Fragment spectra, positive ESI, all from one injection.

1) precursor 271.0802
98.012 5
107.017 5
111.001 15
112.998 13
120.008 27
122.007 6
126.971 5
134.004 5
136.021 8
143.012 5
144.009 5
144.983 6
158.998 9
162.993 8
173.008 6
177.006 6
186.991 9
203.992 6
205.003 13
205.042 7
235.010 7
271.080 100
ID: Composition C10H16NaO7+; not identified further. Another ion of the same compound would help confirm this. Retention 217 s.

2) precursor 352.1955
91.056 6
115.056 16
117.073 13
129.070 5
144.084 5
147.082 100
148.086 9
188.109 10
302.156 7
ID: By mass alone: 129.070 C10H9+, 115.056 C9H7+. Retention 269 s.

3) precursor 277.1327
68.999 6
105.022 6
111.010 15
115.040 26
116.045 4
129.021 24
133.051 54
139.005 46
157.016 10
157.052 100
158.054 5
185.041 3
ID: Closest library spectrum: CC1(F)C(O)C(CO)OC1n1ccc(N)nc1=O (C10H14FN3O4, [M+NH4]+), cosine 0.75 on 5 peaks; too weak to name it. Retention 288 s.

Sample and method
Source given for the study: food metagenome
MS platform: maXis
Study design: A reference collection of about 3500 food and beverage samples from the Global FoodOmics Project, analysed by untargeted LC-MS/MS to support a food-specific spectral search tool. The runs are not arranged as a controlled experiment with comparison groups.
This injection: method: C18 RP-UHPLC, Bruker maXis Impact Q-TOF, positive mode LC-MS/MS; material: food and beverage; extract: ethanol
Study: Global Foodomics dataset 3500
